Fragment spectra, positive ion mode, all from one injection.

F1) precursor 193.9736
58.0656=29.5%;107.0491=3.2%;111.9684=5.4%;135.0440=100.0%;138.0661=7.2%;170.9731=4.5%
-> No annotation. RT 6.1 min.

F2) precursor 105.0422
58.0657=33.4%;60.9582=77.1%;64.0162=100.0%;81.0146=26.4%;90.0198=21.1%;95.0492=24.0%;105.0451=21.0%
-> Unassigned. RT 6.3 min.

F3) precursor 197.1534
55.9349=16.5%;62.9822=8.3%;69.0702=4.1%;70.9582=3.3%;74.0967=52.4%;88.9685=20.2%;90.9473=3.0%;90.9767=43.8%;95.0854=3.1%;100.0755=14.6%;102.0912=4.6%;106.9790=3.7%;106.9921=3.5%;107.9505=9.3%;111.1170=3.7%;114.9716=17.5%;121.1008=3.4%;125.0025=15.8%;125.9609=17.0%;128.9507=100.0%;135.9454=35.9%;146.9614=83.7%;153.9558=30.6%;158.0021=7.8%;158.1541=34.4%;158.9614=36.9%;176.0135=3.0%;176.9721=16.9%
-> Tentative composition C12H21O2+. The call may need more than this one scan. Much of the strong signal is not assigned to this ion. RT 6.5 min.

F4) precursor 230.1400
53.0634=2.0%;124.0869=2.3% [C6H10N3+];148.0866=19.6% [C8H10N3+ loss of C4H6N2];185.1346=2.0%;189.1130=2.2% [C10H13N4+ loss of C2H3N];230.1402=100.0% [C12H16N5+ (precursor)]
-> C12H16N5+; most likely C12H15N5 as [M+H]+. No structure assigned. RT 6.8 min.

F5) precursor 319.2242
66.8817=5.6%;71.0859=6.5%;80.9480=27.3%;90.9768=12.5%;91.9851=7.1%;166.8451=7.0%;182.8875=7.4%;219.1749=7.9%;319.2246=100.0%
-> Tentative composition C18H32NaO3+. This ion alone may not settle the call. RT 6.9 min.

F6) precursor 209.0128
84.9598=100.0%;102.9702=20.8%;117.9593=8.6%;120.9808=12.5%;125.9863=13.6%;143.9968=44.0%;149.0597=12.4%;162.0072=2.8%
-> Likely inorganic or metal-containing ion. RT 7.5 min.

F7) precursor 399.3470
54.9007=6.3%;55.0548=7.5% [C4H7+];57.0704=100.0% [C4H9+];71.0858=46.9% [C5H11+];83.0852=7.4% [C6H11+];85.1012=35.9% [C6H13+];101.0595=34.3% [C5H9O2+];101.0962=7.7% [C6H13O+];111.0437=26.5% [C6H7O2+];129.0544=36.4% [C6H9O3+];147.0647=47.6% [C6H11O4+];199.0727=27.7%
-> C24H47O4+; most likely C24H46O4 as [M+H]+. No structure assigned. Class: Fatty Acyls. RT 7.9 min.
Chance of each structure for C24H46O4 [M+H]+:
bis(7-methyloctyl) hexanedioate, CC(C)CCCCCCOC(=O)CCCCC(=O)OCCCCCCC(C)C: 0.16
dinonyl hexanedioate, CCCCCCCCCOC(=O)CCCCC(=O)OCCCCCCCCC: 0.03
not listed: 0.81

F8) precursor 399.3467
54.0503=6.8%;57.0704=100.0% [C4H9+];64.9777=7.0%;71.0859=54.4% [C5H11+];85.1012=33.4% [C6H13+];95.0847=6.1% [C7H11+];101.0596=52.2% [C5H9O2+];111.0437=30.1% [C6H7O2+];129.0544=50.7% [C6H9O3+];147.0651=41.0% [C6H11O4+];159.1236=8.3%;166.8800=7.9%;199.0725=31.6%
-> C24H47O4+; most likely C24H46O4 as [M+H]+. No structure assigned. Class: Fatty Acyls. RT 8.3 min.
Chance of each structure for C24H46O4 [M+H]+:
bis(7-methyloctyl) hexanedioate, CC(C)CCCCCCOC(=O)CCCCC(=O)OCCCCCCC(C)C: 0.16
dinonyl hexanedioate, CCCCCCCCCOC(=O)CCCCC(=O)OCCCCCCCCC: 0.03
not listed: 0.81

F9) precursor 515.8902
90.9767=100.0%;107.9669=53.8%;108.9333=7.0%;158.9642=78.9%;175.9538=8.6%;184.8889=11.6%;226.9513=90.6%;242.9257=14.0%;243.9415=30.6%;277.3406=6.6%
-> Likely inorganic or metal-containing ion. RT 8.8 min.

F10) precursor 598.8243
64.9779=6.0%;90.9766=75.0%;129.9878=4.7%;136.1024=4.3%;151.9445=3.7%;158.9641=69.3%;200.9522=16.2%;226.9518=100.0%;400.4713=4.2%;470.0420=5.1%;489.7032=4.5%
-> Likely inorganic or metal-containing ion. A better scan would help confirm this. RT 9.1 min.

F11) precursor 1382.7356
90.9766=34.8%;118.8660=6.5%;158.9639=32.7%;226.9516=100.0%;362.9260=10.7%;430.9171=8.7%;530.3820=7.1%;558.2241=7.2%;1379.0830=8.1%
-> Reads as salt cluster ion (C20O20F30Na11+). RT 9.1 min.

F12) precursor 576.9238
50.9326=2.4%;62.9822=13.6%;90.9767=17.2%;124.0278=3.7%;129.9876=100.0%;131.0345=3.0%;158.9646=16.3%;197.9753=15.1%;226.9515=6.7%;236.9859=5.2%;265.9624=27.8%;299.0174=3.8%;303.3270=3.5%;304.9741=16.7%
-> Likely inorganic or metal-containing ion. RT 9.5 min.

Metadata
Mass spectrometer: Q Exactive
Method: C18 RP UHPLC positive, Q Exactive
Run type: blank
Title: Neurogerm Core buffer-stored samples.
